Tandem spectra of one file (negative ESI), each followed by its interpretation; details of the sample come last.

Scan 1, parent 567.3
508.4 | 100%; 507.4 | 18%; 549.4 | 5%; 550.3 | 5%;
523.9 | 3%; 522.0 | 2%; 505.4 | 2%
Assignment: Ion formula probably C27H53NO9P-. The selected precursor is its M+1 isotope peak. Retention time: 87.7 min. Energy setting: 35.

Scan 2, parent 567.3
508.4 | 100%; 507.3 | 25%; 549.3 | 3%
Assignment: Ion formula probably C27H53NO9P-. The selected precursor is its M+1 isotope peak. Retention time: 87.7 min. Energy setting: 35.

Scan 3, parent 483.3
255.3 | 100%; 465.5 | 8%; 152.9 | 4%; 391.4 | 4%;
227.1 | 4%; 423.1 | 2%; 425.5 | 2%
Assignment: Ion formula probably C22H44O9P-. A better scan would help confirm this. Retention time: 88.9 min. Energy setting: 35.

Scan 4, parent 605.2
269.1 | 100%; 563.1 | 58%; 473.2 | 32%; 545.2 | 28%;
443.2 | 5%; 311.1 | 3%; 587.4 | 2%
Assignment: Ion formula C28H29O15-; adduct and structure open. A better scan would help confirm this. Retention time: 87.6 min. Energy setting: 35.

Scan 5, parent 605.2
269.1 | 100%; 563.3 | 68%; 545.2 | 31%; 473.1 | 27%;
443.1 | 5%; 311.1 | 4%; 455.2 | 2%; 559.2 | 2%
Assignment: Ion formula probably C28H29O15-. A better scan would help confirm this. Retention time: 88.7 min. Energy setting: 35.

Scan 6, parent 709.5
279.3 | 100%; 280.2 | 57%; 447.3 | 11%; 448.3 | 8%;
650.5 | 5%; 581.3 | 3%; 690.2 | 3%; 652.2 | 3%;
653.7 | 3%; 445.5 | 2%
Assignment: Ion formula probably C40H70O8P-. A better scan would help confirm this. Retention time: 87.9 min. Energy setting: 35.

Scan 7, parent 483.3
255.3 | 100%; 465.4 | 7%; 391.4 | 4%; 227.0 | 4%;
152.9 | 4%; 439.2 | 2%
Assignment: Ion formula probably C22H44O9P-. A better scan would help confirm this. Retention time: 88.8 min. Energy setting: 35.

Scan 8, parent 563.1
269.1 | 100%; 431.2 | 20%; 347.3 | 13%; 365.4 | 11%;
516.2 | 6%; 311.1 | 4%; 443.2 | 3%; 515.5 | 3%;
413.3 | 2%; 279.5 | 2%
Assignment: Ion formula probably C26H27O14-. A better scan would help confirm this. Retention time: 87.6 min. Energy setting: 35.

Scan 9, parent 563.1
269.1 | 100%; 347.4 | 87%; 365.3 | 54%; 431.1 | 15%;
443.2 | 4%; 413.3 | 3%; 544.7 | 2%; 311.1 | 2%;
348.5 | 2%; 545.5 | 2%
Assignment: Ion formula probably C26H27O14-. A better scan would help confirm this. The spectrum may be mixed. Retention time: 88.1 min. Energy setting: 35.

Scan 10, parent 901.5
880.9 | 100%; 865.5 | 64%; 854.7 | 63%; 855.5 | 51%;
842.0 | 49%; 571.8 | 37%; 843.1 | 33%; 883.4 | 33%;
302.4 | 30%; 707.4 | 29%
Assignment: Ion formula probably C45H73O18-. A better scan would help confirm this. Retention time: 89.0 min. Energy setting: 35.

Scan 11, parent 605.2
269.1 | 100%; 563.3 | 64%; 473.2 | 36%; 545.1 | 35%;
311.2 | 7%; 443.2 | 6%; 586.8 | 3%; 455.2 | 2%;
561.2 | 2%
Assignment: Ion formula C28H29O15-; adduct and structure open. A better scan would help confirm this. Retention time: 88.6 min. Energy setting: 35.

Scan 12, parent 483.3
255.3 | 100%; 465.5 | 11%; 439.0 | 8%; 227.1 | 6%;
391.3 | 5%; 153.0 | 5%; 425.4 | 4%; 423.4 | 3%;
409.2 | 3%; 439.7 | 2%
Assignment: Ion formula probably C22H44O9P-. A better scan would help confirm this. Retention time: 88.4 min. Energy setting: 35.

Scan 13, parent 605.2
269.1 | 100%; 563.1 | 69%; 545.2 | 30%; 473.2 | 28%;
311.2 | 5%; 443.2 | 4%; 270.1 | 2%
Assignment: Ion formula probably C28H29O15-. A better scan would help confirm this. Retention time: 88.2 min. Energy setting: 35.

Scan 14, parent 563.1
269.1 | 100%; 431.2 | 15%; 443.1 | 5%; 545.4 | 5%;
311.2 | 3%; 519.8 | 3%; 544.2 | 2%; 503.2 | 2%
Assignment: Ion formula probably C26H27O14-. The call may need more than this one scan. Retention time: 89.0 min. Energy setting: 35.

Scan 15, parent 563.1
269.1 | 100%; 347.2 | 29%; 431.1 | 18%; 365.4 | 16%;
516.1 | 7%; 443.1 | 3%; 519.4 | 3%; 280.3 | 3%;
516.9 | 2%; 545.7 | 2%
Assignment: Ion formula probably C26H27O14-. A better scan would help confirm this. Retention time: 87.6 min. Energy setting: 35.

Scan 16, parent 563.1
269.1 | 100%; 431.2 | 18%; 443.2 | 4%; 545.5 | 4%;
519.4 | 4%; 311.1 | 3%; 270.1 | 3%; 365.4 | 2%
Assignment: Ion formula C26H27O14-; adduct and structure open. A better scan would help confirm this. Retention time: 88.9 min. Energy setting: 35.
Chance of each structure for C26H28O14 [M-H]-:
  Schaftoside, O=c1cc(-c2ccc(O)cc2)oc2c(C3OCC(O)C(O)C3O)c(O)c(C3OC(CO)C(O)C(O)C3O)c(O)c12 (0.23)
  Apiin, O=c1cc(-c2ccc(O)cc2)oc2cc(OC3OC(CO)C(O)C(O)C3OC3OCC(O)(CO)C3O)cc(O)c12 (0.04)
  other (0.73)

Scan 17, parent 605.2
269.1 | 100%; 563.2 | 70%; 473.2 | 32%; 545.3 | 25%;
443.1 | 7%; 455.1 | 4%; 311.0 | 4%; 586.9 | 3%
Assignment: Ion formula probably C28H29O15-. A better scan would help confirm this. Retention time: 88.1 min. Energy setting: 35.

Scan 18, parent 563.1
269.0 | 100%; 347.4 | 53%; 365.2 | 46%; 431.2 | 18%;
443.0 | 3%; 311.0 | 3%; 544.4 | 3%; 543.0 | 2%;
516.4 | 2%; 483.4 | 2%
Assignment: Ion formula probably C26H27O14-. A better scan would help confirm this. Retention time: 88.1 min. Energy setting: 35.

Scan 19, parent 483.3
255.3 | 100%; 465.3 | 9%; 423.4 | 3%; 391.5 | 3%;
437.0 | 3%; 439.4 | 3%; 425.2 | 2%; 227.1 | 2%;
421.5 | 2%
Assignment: Ion formula probably C22H44O9P-. A better scan would help confirm this. Retention time: 88.5 min. Energy setting: 35.

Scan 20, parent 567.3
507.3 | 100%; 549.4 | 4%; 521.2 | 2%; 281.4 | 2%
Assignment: Ion formula probably C27H53NO9P-. The selected precursor is its M+1 isotope peak. Retention time: 87.6 min. Energy setting: 35.

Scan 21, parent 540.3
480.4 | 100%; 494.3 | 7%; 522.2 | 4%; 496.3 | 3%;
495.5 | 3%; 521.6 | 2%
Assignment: Ion formula probably C25H51NO9P-. A better scan would help confirm this. Retention time: 87.3 min. Energy setting: 35.

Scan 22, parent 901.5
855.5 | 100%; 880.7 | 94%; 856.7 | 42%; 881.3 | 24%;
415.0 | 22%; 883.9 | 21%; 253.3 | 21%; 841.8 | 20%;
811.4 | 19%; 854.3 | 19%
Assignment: Ion formula probably C45H73O18-. A better scan would help confirm this. Retention time: 89.1 min. Energy setting: 35.

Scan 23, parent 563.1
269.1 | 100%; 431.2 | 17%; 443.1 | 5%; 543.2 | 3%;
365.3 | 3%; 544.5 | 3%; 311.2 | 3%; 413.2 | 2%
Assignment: Ion formula probably C26H27O14-. A better scan would help confirm this. Retention time: 88.5 min. Energy setting: 35.
Chance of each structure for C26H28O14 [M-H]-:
  Schaftoside, O=c1cc(-c2ccc(O)cc2)oc2c(C3OCC(O)C(O)C3O)c(O)c(C3OC(CO)C(O)C(O)C3O)c(O)c12 (0.16)
  Isoschaftoside, O=c1cc(-c2ccc(O)cc2)oc2c(C3OC(CO)C(O)C(O)C3O)c(O)c(C3OCC(O)C(O)C3O)c(O)c12 (0.05)
  Apiin, O=c1cc(-c2ccc(O)cc2)oc2cc(OC3OC(CO)C(O)C(O)C3OC3OCC(O)(CO)C3O)cc(O)c12 (0.04)
  other (0.75)

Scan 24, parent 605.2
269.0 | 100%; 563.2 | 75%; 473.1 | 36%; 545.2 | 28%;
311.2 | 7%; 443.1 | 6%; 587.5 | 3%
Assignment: Ion formula probably C28H29O15-. A better scan would help confirm this. Retention time: 89.1 min. Energy setting: 35.

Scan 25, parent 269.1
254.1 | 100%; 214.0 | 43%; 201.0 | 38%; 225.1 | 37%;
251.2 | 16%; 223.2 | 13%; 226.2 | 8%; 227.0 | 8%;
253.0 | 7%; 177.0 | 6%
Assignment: Ion formula probably C16H13O4-. A better scan would help confirm this. Retention time: 87.4 min. Energy setting: 35.

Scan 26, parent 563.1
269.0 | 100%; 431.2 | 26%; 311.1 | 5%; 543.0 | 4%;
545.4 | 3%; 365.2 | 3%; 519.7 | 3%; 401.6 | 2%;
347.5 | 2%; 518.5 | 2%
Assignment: Ion formula probably C26H27O14-. A better scan would help confirm this. Retention time: 88.5 min. Energy setting: 35.
Chance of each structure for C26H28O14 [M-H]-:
  Schaftoside, O=c1cc(-c2ccc(O)cc2)oc2c(C3OCC(O)C(O)C3O)c(O)c(C3OC(CO)C(O)C(O)C3O)c(O)c12 (0.16)
  Isoschaftoside, O=c1cc(-c2ccc(O)cc2)oc2c(C3OC(CO)C(O)C(O)C3O)c(O)c(C3OCC(O)C(O)C3O)c(O)c12 (0.05)
  Apiin, O=c1cc(-c2ccc(O)cc2)oc2cc(OC3OC(CO)C(O)C(O)C3OC3OCC(O)(CO)C3O)cc(O)c12 (0.04)
  other (0.75)

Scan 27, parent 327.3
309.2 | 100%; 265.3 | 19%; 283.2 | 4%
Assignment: Ion formula probably C19H35O4-. The call may need more than this one scan. Retention time: 88.9 min. Energy setting: 35.

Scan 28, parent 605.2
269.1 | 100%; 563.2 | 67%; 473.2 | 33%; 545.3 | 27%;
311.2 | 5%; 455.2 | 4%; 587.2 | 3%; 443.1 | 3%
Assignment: Ion formula C28H29O15-; adduct and structure open. A better scan would help confirm this. Retention time: 87.7 min. Energy setting: 35.

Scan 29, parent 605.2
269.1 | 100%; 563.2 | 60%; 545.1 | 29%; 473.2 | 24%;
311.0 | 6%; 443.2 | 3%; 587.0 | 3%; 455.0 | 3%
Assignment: Ion formula probably C28H29O15-. A better scan would help confirm this. Retention time: 89.1 min. Energy setting: 35.

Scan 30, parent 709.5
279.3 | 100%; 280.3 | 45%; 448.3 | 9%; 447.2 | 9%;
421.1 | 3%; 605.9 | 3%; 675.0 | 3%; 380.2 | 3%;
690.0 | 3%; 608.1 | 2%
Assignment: Ion formula probably C40H70O8P-. A better scan would help confirm this. Retention time: 88.0 min. Energy setting: 35.

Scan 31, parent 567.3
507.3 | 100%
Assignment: Ion formula probably C27H53NO9P-. The selected precursor is its M+1 isotope peak. Retention time: 89.3 min. Energy setting: 35.

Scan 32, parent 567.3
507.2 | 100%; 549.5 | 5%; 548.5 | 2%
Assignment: Ion formula probably C27H53NO9P-. The selected precursor is its M+1 isotope peak. Retention time: 87.5 min. Energy setting: 35.

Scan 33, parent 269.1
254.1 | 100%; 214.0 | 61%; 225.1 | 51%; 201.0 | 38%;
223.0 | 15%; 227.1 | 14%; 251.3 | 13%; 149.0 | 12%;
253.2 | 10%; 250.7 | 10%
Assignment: Ion formula probably C16H13O4-. A better scan would help confirm this. The spectrum may be mixed. Retention time: 87.3 min. Energy setting: 35.

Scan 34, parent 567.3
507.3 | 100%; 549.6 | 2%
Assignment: Ion formula probably C27H53NO9P-. The selected precursor is its M+1 isotope peak. Retention time: 89.2 min. Energy setting: 35.

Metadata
Listed for the study as a whole: Petroselinum crispum, blank sample
Acquired on: LTQ-FT (Thermo Fisher Scientific)
This injection: tissue: shoot; organism: Petroselinum crispum; treatment: greenhouse grown, 15N labeled; cultivar: Paramount
Title: LC-MS analysis of parsley
